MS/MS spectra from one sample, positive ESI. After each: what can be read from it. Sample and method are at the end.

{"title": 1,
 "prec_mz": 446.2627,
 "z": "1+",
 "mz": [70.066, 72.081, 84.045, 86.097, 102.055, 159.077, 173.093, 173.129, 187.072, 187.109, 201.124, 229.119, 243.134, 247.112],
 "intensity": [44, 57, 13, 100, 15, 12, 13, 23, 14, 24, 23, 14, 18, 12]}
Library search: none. No formula scored well. By mass alone: 173.129 C8H17N2O2+, 173.093 C7H13N2O3+, 159.077 C6H11N2O3+, 102.055 C4H8NO2+, 86.097 C5H12N+, 84.045 C4H6NO+, 72.081 C4H10N+, 70.066 C4H8N+. Often a marker: 86.097 (leucine or isoleucine immonium), 70.066 (proline immonium); isomers are possible. Elutes at 1.5 min.

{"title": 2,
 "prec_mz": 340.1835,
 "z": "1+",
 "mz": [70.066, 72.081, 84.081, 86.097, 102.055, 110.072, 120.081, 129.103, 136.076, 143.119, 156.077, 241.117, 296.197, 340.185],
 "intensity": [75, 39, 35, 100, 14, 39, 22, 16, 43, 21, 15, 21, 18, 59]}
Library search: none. No formula scored well. By mass alone: 156.077 C6H10N3O2+, 143.119 C7H15N2O+, 136.076 C8H10NO+, 129.103 C6H13N2O+, 120.081 C8H10N+, 110.072 C5H8N3+, 102.055 C4H8NO2+, 86.097 C5H12N+, 84.081 C5H10N+, 72.081 C4H10N+, 70.066 C4H8N+. Often a marker: 136.076 (tyrosine immonium), 120.081 (phenylalanine immonium), 110.072 (histidine immonium); isomers are possible. Elutes at 1.5 min.

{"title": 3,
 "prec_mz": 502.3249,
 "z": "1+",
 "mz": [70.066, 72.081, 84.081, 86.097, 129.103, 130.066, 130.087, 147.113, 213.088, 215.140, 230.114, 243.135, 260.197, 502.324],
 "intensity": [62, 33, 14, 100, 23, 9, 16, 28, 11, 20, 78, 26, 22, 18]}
C23H44N5O7+; most likely C23H43N5O7 as [M+H]+. No structure assigned. A better scan would help confirm this. (p = 0.80). Elutes at 1.6 min.
Assigned peaks: 502.324 = C23H44N5O7+ precursor; 260.197 = C12H26N3O3+; 243.135 = C11H19N2O4+; 230.114 = C9H16N3O4+; 215.140 = C10H19N2O3+; 213.088 = C9H13N2O4+; 147.113 = C6H15N2O2+; 130.087 = C6H12NO2+; 130.066 = C9H8N+; 129.103 = C6H13N2O+; 86.097 = C5H12N+; 84.081 = C5H10N+; 72.081 = C4H10N+; 70.066 = C4H8N+

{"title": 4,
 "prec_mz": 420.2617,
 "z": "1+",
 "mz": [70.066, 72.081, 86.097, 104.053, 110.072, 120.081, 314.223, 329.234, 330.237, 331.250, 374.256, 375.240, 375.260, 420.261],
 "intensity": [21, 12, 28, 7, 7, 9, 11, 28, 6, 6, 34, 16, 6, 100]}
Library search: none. Ranked ion formulas (unconfirmed): C21H34N5O4+ (score 0.49, explains 84%). Neutral losses: CH3NO to 375.240, CH2O2 to 374.256. By mass alone: 120.081 C8H10N+, 110.072 C5H8N3+, 86.097 C5H12N+, 72.081 C4H10N+, 70.066 C4H8N+. Often a marker: 120.081 (phenylalanine immonium), 110.072 (histidine immonium), 86.097 (leucine or isoleucine immonium); isomers are possible. Elutes at 1.7 min.

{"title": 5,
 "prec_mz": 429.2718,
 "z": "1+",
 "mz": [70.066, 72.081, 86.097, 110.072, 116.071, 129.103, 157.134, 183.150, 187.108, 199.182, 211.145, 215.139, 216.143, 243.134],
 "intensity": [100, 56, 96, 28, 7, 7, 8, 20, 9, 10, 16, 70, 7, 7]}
Best ion formula, uncertain: C20H37N4O6+. (p = 0.89). Elutes at 1.8 min.
Assigned peaks: 243.134 = C11H19N2O4+; 215.139 = C10H19N2O3+; 211.145 = C11H19N2O2+; 199.182 = C11H23N2O+; 187.108 = C8H15N2O3+; 183.150 = C10H19N2O+; 157.134 = C8H17N2O+; 129.103 = C6H13N2O+; 116.071 = C5H10NO2+; 110.072 = C5H8N3+; 86.097 = C5H12N+; 72.081 = C4H10N+; 70.066 = C4H8N+

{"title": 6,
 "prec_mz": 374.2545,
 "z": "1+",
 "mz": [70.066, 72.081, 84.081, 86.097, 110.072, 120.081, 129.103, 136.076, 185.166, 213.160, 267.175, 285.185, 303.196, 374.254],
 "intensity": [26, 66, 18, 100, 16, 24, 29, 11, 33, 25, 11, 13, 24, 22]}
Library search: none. No formula scored well. By mass alone: 136.076 C8H10NO+, 129.103 C6H13N2O+, 120.081 C8H10N+, 110.072 C5H8N3+, 86.097 C5H12N+, 84.081 C5H10N+, 72.081 C4H10N+, 70.066 C4H8N+. Often a marker: 120.081 (phenylalanine immonium), 110.072 (histidine immonium), 86.097 (leucine or isoleucine immonium); isomers are possible. Elutes at 1.9 min.

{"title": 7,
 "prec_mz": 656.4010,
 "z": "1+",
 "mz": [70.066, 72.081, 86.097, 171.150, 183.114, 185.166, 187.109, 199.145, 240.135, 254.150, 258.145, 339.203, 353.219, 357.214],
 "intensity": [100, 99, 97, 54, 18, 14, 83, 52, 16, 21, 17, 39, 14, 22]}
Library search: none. No formula scored well. By mass alone: 171.150 C9H19N2O+, 86.097 C5H12N+, 72.081 C4H10N+, 70.066 C4H8N+. Often a marker: 86.097 (leucine or isoleucine immonium), 70.066 (proline immonium); isomers are possible. Elutes at 2.1 min.

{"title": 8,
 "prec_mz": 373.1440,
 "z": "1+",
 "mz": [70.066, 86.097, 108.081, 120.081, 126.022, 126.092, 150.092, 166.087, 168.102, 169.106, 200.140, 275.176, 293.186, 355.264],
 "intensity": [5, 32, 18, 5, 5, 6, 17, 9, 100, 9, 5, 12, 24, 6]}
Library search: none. Ranked ion formulas (unconfirmed): C16H25N2O6S+ (score 0.13, explains 90%). Neutral losses: SO3 to 293.186. By mass alone: 150.092 C9H12NO+, 126.092 C7H12NO+, 120.081 C8H10N+, 108.081 C7H10N+, 86.097 C5H12N+, 70.066 C4H8N+. Often a marker: 86.097 (leucine or isoleucine immonium); isomers are possible. Elutes at 2.6 min.

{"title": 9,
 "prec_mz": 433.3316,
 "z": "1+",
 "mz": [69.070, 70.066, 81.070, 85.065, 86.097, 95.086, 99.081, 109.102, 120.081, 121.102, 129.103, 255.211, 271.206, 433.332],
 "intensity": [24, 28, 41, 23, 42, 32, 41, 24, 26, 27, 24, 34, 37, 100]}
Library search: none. No formula scored well. By mass alone: 129.103 C6H13N2O+, 121.102 C9H13+, 120.081 C8H10N+, 109.102 C8H13+, 99.081 C6H11O+, 95.086 C7H11+, 86.097 C5H12N+, 85.065 C5H9O+, 81.070 C6H9+, 70.066 C4H8N+, 69.070 C5H9+. Often a marker: 120.081 (phenylalanine immonium), 86.097 (leucine or isoleucine immonium), 70.066 (proline immonium); isomers are possible. Elutes at 2.9 min.

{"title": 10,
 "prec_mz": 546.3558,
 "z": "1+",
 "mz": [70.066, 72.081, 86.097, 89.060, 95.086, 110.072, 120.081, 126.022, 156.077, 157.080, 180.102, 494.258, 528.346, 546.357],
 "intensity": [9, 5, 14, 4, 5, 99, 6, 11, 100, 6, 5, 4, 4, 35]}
[M+H]+ of C30H47N3O6; best candidate, uncertain: CC(CCC(=O)O)C1CCC2C3C(O)CC4CC(NC(Cc5cnc[nH]5)C(=O)O)CCC4(C)C3CC(O)C12C. Class: Carboxylic acids and derivatives. (p = 0.56). Elutes at 3.0 min.
Candidates for C30H47N3O6 [M+H]+, with the chance of each: CC(CCC(=O)O)C1CCC2C3C(O)CC4CC(NC(Cc5cnc[nH]5)C(=O)O)CCC4(C)C3CC(O)C12C (0.56); none of these (0.44)
Assigned peaks: 546.357 = C30H48N3O6+ precursor; 180.102 = C10H14NO2+; 156.077 = C6H10N3O2+; 120.081 = C8H10N+; 110.072 = C5H8N3+; 95.086 = C7H11+; 86.097 = C5H12N+; 72.081 = C4H10N+; 70.066 = C4H8N+

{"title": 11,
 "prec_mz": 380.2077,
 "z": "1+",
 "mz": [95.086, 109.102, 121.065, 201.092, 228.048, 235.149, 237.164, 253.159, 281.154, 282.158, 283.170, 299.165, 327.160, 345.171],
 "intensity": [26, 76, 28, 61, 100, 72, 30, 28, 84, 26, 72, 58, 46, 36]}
C20H30NO6+; most likely C20H26O6 as [M+NH4]+. No structure assigned. (p = 0.98). Elutes at 3.1 min.
Candidates for C20H26O6 [M+NH4]+, with the chance of each: Xerophilusin N, C=C1C(=O)C23C(O)C1CCC2C12CCCC(C)(C)C1C(O)C3(O)OC2=O (0.08); Macrocalin B, C=C1C(=O)C23C4OC5OC2(O)C(O)C2C(C)(C)CCCC52C3C(O)CC14 (0.08); none of these (0.84)
Assigned peaks: 345.171 = C20H25O5+; 327.160 = C20H23O4+; 299.165 = C19H23O3+; 283.170 = C19H23O2+; 281.154 = C19H21O2+; 253.159 = C18H21O+; 237.164 = C18H21+; 235.149 = C18H19+; 201.092 = C13H13O2+; 121.065 = C8H9O+; 109.102 = C8H13+; 95.086 = C7H11+

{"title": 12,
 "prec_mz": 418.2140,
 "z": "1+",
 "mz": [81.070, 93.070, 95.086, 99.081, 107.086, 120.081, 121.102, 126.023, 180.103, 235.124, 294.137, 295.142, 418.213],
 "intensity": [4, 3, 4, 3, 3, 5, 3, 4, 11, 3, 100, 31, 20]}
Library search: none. Ranked ion formulas (unconfirmed): C20H33N3NaO3S+ (score 0.10, explains 100%). Elutes at 3.3 min.

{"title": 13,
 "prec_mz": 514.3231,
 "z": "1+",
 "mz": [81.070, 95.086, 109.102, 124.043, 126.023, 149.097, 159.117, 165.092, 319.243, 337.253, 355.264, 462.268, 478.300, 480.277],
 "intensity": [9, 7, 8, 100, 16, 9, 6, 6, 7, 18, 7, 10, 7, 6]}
Best ion formula, uncertain: C27H48NO6S+. (p = 0.66). Elutes at 3.6 min.
Candidates for C27H47NO6S [M+H]+, with the chance of each: CC(CCC(=O)NCCS(C)(=O)=O)C1CCC2C3C(O)C(O)C4CC(O)CCC4(C)C3CCC12C (in silico) (0.12); none of these (0.88)
Assigned peaks: 480.277 = C26H42NO5S+; 478.300 = C27H44NO4S+; 462.268 = C26H40NO4S+; 355.264 = C24H35O2+; 337.253 = C24H33O+; 319.243 = C24H31+; 165.092 = C10H13O2+; 159.117 = C12H15+; 149.097 = C10H13O+; 126.023 = C2H8NO3S+; 124.043 = C3H10NO2S+; 109.102 = C8H13+; 95.086 = C7H11+; 81.070 = C6H9+

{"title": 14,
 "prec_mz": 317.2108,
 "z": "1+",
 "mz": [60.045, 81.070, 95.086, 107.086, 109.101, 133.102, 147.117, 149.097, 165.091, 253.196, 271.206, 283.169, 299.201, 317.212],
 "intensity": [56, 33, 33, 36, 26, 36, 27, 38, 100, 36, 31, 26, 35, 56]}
The ion is C20H29O3+. A better scan would help confirm this. (p = 0.90). Elutes at 4.2 min.
Candidates for C20H28O3 [M+H]+, with the chance of each: CC(C)(O)c1ccc2c(c1)CCC1C(C)(C(=O)O)CCCC21C (0.18); 12-hydroxy-kaura-9(11),16-dien-18-oic acid, C=C1CC23CCC4C(C)(C(=O)O)CCCC4(C)C2=CC(O)C1C3 (0.08); CC(C)c1ccc2c(c1)C(O)CC1C(C)(C(=O)O)CCCC21C (0.05); hydroxyretinoate, CC(C=CC1=C(C)C(O)CCC1(C)C)=CC=CC(C)=CC(=O)O (0.04); C=C1C(=O)C23CCC4C(C)(C(=O)O)CCCC4(C)C2CCC1C3 (0.03); none of these (0.62)
Assigned peaks: 317.212 = C20H29O3+ precursor; 299.201 = C20H27O2+; 283.169 = C19H23O2+; 271.206 = C19H27O+; 253.196 = C19H25+; 165.091 = C10H13O2+; 149.097 = C10H13O+; 147.117 = C11H15+; 133.102 = C10H13+; 109.101 = C8H13+; 107.086 = C8H11+; 95.086 = C7H11+; 81.070 = C6H9+

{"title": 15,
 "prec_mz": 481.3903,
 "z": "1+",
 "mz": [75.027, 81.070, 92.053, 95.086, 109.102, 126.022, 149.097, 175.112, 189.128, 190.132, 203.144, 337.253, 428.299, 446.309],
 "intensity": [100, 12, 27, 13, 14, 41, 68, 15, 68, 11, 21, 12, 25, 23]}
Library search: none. No formula scored well. By mass alone: 149.097 C10H13O+, 109.102 C8H13+, 95.086 C7H11+, 81.070 C6H9+. Elutes at 4.4 min.

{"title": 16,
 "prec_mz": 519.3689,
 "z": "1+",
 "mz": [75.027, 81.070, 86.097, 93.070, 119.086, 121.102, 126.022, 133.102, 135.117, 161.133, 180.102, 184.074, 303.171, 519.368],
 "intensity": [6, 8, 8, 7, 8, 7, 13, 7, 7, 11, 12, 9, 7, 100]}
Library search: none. No formula scored well. By mass alone: 161.133 C12H17+, 135.117 C10H15+, 133.102 C10H13+, 121.102 C9H13+, 119.086 C9H11+, 93.070 C7H9+, 86.097 C5H12N+, 81.070 C6H9+. Elutes at 4.4 min.

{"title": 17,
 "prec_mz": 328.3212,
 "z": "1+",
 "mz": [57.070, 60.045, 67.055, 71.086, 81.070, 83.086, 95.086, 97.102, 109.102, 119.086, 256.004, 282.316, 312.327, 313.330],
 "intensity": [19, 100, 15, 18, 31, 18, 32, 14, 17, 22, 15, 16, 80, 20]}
Best ion formula, uncertain: C20H42NO2+. (p = 0.54). Elutes at 5.4 min.
Assigned peaks: 282.316 = C19H40N+; 119.086 = C9H11+; 109.102 = C8H13+; 97.102 = C7H13+; 95.086 = C7H11+; 83.086 = C6H11+; 81.070 = C6H9+; 71.086 = C5H11+; 67.055 = C5H7+; 60.045 = C2H6NO+; 57.070 = C4H9+

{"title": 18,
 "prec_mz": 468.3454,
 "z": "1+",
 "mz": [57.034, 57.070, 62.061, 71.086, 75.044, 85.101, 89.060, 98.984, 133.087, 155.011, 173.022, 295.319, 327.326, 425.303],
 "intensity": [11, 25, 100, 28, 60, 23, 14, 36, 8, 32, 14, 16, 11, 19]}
Probably LPE O-18:0, C23H50NO6P, as [M+H]+. (p = 0.70). Elutes at 5.4 min.
Assigned peaks: 425.303 = C21H46O6P+; 327.326 = C21H43O2+; 173.022 = C3H10O6P+; 155.011 = C3H8O5P+; 98.984 = H4O4P+; 85.101 = C6H13+; 75.044 = C3H7O2+; 71.086 = C5H11+; 62.061 = C2H8NO+; 57.070 = C4H9+; 57.034 = C3H5O+

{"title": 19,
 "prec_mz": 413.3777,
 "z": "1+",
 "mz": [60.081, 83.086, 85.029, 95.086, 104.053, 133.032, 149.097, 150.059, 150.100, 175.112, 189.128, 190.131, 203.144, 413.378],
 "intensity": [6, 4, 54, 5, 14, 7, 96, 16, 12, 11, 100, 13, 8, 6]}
Best ion formula, uncertain: C29H49O+. (p = 0.58). Elutes at 5.6 min.
Assigned peaks: 413.378 = C29H49O+ precursor; 203.144 = C14H19O+; 189.128 = C13H17O+; 175.112 = C12H15O+; 149.097 = C10H13O+; 95.086 = C7H11+; 83.086 = C6H11+

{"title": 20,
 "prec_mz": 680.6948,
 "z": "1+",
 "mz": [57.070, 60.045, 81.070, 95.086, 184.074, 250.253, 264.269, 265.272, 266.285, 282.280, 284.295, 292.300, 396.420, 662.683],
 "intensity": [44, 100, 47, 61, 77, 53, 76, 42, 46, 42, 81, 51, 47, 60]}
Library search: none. No formula scored well. By mass alone: 95.086 C7H11+, 81.070 C6H9+, 60.045 C2H6NO+, 57.070 C4H9+. Elutes at 5.9 min.

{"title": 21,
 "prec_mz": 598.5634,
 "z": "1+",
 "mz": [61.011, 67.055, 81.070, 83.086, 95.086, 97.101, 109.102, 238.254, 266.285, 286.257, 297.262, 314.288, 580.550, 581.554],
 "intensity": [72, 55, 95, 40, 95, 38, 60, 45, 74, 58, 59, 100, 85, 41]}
Best ion formula, uncertain: C37H76NO2S+. (p = 0.62). Elutes at 6.6 min.
Assigned peaks: 580.550 = C37H74NOS+; 314.288 = C19H40NS+; 297.262 = C19H37S+; 286.257 = C17H36NS+; 266.285 = C18H36N+; 238.254 = C16H32N+; 109.102 = C8H13+; 97.101 = C7H13+; 95.086 = C7H11+; 83.086 = C6H11+; 81.070 = C6H9+; 67.055 = C5H7+; 61.011 = C2H5S+

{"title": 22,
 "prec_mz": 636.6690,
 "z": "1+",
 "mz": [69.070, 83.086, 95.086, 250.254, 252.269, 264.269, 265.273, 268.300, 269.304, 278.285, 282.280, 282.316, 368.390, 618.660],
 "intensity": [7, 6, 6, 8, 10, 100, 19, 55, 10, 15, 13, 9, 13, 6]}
Best ion formula, uncertain: C42H86NO2+. A better scan would help confirm this. (p = 0.63). Elutes at 6.8 min.
Candidates for C42H85NO2 [M+H]+, with the chance of each: N-[(2S,3R)-3-hydroxyoctadecan-2-yl]tetracosanamide, CCCCCCCCCCCCCCCCCCCCCCCC(=O)NC(C)C(O)CCCCCCCCCCCCCCC (0.30); N-(1-hydroxyoctadecan-2-yl)tetracosanamide, CCCCCCCCCCCCCCCCCCCCCCCC(=O)NC(CO)CCCCCCCCCCCCCCCC (0.04); none of these (0.66)
Assigned peaks: 368.390 = C24H50NO+; 282.316 = C19H40N+; 282.280 = C18H36NO+; 278.285 = C19H36N+; 268.300 = C18H38N+; 264.269 = C18H34N+; 252.269 = C17H34N+; 250.254 = C17H32N+; 95.086 = C7H11+; 83.086 = C6H11+; 69.070 = C5H9+

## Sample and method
Sample origin: Mus musculus
Mass spectrometer: Q-Exactive
Run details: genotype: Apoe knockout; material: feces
Dataset: ApoEKO IHC mousegut
Repository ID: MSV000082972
